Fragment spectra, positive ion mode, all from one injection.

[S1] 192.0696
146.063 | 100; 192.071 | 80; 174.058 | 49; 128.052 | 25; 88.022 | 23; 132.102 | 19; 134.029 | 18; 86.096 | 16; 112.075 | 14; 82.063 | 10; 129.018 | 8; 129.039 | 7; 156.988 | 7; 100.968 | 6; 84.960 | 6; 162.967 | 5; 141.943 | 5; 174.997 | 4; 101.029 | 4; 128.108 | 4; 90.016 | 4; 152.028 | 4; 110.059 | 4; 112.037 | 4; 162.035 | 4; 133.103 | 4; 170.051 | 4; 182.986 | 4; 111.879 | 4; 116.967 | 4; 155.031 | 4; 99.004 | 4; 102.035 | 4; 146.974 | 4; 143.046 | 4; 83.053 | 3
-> C7H14NO3S+; most likely C7H13NO3S as [M+H]+. No structure assigned. Likely class: Carboxylic acids and derivatives. tR 0.5 min.

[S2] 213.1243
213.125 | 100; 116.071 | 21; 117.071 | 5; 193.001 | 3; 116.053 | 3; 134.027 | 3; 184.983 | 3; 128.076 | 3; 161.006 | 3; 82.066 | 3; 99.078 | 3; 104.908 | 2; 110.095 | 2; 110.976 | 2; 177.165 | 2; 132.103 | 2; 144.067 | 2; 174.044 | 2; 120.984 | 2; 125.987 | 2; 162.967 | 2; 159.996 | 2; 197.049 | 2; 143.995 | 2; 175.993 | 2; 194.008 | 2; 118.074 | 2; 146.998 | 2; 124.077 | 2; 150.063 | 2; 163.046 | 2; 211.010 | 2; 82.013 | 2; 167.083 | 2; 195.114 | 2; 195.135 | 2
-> Best ion formula, uncertain: C10H17N2O3+. tR 0.5 min.

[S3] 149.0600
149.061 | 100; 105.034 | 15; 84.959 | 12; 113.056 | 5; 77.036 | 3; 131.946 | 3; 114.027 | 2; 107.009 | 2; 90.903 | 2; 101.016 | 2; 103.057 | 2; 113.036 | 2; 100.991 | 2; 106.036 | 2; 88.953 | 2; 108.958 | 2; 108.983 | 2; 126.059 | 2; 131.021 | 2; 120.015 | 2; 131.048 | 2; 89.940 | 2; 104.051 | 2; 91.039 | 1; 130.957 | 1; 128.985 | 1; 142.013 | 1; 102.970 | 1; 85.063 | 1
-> Ion formula C9H9O2+; adduct and structure open. May be an in-source fragment. tR 0.7 min.

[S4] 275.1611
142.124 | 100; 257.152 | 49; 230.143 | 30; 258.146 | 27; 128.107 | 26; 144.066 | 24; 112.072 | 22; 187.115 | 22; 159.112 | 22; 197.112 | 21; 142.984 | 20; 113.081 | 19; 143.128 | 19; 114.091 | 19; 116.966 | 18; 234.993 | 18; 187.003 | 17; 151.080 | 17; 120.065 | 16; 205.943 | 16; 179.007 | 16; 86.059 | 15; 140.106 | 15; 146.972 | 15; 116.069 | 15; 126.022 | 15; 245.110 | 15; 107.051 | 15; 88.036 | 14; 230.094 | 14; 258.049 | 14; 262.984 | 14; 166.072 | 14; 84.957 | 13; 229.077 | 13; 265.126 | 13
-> Fragment formulas: 257.152 C12H21N2O4+, 142.124 C8H16NO+. Best ion formula, uncertain: C12H23N2O5+. tR 0.8 min.

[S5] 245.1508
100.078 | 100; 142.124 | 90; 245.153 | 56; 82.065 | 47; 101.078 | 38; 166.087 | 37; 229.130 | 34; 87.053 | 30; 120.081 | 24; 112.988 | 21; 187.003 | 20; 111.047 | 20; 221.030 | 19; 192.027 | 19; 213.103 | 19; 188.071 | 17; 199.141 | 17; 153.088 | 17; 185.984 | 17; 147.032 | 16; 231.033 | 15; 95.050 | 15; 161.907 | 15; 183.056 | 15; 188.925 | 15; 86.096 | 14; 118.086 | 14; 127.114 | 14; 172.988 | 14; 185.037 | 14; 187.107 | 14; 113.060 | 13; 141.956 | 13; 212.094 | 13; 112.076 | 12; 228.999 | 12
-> By mass alone: 118.086 C5H12NO2+, 95.050 C6H7O+, 86.096 C5H12N+, 82.065 C5H8N+. tR 1.0 min.

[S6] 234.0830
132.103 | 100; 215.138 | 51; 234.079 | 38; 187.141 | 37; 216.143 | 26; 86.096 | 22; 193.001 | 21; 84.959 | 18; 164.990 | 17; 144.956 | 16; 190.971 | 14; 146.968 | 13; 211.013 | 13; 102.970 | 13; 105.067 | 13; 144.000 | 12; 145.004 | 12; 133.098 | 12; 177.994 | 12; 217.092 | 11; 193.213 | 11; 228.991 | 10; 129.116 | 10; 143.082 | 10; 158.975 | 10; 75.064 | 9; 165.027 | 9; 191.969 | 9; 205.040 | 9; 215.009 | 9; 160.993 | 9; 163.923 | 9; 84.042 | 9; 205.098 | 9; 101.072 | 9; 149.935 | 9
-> By mass alone: 86.096 C5H12N+. Commonly read as 86.096 (leucine or isoleucine immonium), though other structures fit. tR 1.7 min.

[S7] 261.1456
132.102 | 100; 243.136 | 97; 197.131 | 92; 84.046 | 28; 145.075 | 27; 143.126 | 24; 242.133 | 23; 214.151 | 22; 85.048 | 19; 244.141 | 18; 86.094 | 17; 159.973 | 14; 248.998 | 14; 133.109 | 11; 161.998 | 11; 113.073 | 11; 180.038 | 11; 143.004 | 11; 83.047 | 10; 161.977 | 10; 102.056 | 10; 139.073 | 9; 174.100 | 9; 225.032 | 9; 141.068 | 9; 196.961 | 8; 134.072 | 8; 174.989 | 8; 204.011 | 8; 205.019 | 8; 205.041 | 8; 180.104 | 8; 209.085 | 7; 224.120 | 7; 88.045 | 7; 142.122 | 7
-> Fragments: 243.136 C11H19N2O4+, 132.102 C6H14NO2+, 102.056 C4H8NO2+, 84.046 C4H6NO+. C11H21N2O5+; most likely C11H20N2O5 as [M+H]+. No structure assigned. tR 1.8 min.

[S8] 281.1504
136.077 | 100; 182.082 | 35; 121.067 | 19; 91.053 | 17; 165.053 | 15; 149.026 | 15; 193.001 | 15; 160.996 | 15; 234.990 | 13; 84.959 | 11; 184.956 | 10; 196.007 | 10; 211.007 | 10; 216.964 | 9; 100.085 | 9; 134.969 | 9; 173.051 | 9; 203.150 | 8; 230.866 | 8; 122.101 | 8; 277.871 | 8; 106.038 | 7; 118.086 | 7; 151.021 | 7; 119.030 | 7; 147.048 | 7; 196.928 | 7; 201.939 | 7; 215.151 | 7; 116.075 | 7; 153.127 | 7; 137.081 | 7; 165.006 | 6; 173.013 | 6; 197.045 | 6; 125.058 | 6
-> Fragments: 182.082 C9H12NO3+, 136.077 C8H10NO+, 118.086 C5H12NO2+. Best ion formula, uncertain: C14H21N2O4+. tR 2.0 min.
Structure candidates, most likely first: 2-(5-aminopentanoylamino)-3-(4-hydroxyphenyl)propanoic acid, NCCCCC(=O)NC(Cc1ccc(O)cc1)C(=O)O as [M+H]+ 20% | CCC=CC(=O)NC(Cc1ccc(O)cc1)C(=O)O as [M+NH4]+ 7% | 2-(4-aminopentanoylamino)-3-(4-hydroxyphenyl)propanoic acid, CC(N)CCC(=O)NC(Cc1ccc(O)cc1)C(=O)O as [M+H]+ 6% | 2-(3-aminopentanoylamino)-3-(4-hydroxyphenyl)propanoic acid, CCC(N)CC(=O)NC(Cc1ccc(O)cc1)C(=O)O as [M+H]+ 4% | CC(C)(N)CC(=O)NC(Cc1ccc(O)cc1)C(=O)O as [M+H]+ 4% | other 59%

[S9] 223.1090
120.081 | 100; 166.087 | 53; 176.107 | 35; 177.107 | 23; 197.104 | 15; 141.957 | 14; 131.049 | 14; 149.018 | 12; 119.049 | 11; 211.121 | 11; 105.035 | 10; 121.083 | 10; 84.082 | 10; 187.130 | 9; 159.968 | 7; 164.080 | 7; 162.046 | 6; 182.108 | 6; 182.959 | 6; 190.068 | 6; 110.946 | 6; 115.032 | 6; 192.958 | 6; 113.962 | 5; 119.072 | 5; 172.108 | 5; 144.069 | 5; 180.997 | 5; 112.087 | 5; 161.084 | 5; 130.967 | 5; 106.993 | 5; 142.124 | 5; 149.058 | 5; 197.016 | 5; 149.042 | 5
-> [M+H]+ of C11H14N2O3; a weak lead is Glycyl-phenylalanine, NCC(=O)NC(Cc1ccccc1)C(=O)O or something close to it. tR 2.5 min.
Structure candidates for C11H14N2O3 [M+H]+, most likely first: Glycyl-phenylalanine, NCC(=O)NC(Cc1ccccc1)C(=O)O 58% | other 42%

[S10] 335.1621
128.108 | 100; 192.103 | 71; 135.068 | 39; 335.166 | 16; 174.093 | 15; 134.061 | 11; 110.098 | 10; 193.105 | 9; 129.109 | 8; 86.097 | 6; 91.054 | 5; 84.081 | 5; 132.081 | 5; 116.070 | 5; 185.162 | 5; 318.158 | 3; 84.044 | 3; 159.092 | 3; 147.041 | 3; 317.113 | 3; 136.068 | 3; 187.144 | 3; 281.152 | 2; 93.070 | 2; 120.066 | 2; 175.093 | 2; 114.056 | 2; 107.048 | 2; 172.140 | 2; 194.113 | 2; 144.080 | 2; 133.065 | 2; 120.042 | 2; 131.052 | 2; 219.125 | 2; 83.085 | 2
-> By mass alone: 128.108 C7H14NO+, 91.054 C7H7+, 86.097 C5H12N+, 84.081 C5H10N+. tR 2.6 min.

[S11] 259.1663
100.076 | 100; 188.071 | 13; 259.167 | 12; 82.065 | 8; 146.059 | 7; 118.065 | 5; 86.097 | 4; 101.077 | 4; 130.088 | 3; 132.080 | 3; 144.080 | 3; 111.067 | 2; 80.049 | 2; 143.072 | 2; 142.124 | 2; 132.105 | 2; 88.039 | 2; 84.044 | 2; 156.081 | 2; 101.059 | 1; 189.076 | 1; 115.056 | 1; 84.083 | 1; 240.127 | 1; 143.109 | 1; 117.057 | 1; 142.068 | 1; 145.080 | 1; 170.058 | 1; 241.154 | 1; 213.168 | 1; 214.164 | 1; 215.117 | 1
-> C12H23N2O4+; most likely C12H22N2O4 as [M+H]+. No structure assigned. Likely class: Carboxylic acids and derivatives. A better scan would help confirm this. tR 2.6 min.

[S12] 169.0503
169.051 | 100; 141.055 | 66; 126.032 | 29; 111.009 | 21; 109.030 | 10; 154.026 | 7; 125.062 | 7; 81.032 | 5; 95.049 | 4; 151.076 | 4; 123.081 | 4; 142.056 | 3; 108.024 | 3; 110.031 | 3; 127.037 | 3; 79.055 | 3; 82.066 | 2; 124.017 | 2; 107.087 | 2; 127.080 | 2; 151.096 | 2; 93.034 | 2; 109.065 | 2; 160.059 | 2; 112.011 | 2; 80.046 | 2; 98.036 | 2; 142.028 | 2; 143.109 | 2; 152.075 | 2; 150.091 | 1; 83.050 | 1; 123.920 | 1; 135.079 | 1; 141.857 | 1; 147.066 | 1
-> Fragments: 141.055 C7H9O3+, 111.009 C5H3O3+. C8H9O4+; most likely C8H8O4 as [M+H]+. No structure assigned. tR 2.8 min.
Structure candidates for C8H8O4 [M+H]+, most likely first: 2,6-Dimethoxyquinone, COC1=CC(=O)C=C(OC)C1=O 10% | 2-hydroxy-5-methoxy-3-methylcyclohexa-2,5-diene-1,4-dione, COC1=CC(=O)C(O)=C(C)C1=O 9% | 3-methoxy-6-methylcyclohex-5-ene-1,2,4-trione, COC1C(=O)C=C(C)C(=O)C1=O 6% | other 75%

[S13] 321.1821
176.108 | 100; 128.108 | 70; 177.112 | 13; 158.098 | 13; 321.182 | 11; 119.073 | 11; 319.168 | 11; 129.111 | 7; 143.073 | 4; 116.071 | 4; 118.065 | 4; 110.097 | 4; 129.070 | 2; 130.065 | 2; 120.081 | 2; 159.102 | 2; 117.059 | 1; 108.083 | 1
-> C17H25N2O4+; most likely C17H24N2O4 as [M+H]+. No structure assigned. tR 2.8 min.

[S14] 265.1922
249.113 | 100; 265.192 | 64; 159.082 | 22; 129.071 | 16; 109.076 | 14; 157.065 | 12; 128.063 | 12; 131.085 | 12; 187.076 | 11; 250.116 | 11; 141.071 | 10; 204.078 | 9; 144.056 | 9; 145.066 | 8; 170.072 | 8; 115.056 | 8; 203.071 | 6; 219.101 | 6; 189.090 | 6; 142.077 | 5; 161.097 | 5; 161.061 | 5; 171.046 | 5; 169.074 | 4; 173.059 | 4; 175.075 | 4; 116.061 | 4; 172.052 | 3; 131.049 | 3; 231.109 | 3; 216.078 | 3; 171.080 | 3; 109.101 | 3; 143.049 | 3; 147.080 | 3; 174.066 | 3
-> By mass alone: 131.085 C10H11+, 129.071 C10H9+, 115.056 C9H7+, 109.076 C6H9N2+. tR 2.8 min.

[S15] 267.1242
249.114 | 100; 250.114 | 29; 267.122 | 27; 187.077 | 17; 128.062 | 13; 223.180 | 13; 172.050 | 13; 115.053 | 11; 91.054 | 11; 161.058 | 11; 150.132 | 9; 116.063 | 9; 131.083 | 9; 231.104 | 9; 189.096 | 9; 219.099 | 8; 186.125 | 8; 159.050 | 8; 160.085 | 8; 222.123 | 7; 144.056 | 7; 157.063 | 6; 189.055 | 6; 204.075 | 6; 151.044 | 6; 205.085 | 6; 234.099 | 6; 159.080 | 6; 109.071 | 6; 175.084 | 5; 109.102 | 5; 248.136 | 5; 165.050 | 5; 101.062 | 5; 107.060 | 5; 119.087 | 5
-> Best ion formula, uncertain: C14H19O5+. tR 2.9 min.

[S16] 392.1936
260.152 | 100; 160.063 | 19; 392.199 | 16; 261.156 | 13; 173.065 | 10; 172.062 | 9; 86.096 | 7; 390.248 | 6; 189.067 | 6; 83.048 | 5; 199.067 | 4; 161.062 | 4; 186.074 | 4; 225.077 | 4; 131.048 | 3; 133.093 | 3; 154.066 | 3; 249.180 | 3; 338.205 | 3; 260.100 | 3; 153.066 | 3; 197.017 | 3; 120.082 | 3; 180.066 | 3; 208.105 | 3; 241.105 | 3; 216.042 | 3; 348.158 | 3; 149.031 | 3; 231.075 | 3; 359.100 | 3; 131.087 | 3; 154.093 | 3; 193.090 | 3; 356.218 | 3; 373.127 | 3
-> Assigned ions: 260.152 C13H18N5O+, 172.062 C8H6N5+, 160.063 C7H6N5+. C18H26N5O5+; most likely C18H25N5O5 as [M+H]+. No structure assigned. Likely class: Purine nucleosides. tR 2.9 min.
Structure candidates for C18H25N5O5 [M+H]+, most likely first: CCCCCC(O)c1cnc2c3ncn(C4OC(CO)C(O)C4O)c3ncn12 (in silico) 19% | CCCCCC(O)C#Cc1nc(N)c2ncn(C3OC(CO)C(O)C3O)c2n1 12% | other 69%

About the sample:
Source: Homo sapiens
Instrument: maXis
Cesarean delivery: No
Material: stool
Clinical group: rotavirus vaccine responder
Extract: 90% ethanol
Treatment: antibiotic use: Never
Title: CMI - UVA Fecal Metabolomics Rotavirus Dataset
Keywords: CMI, GNPS, Fecal, Metabolomics
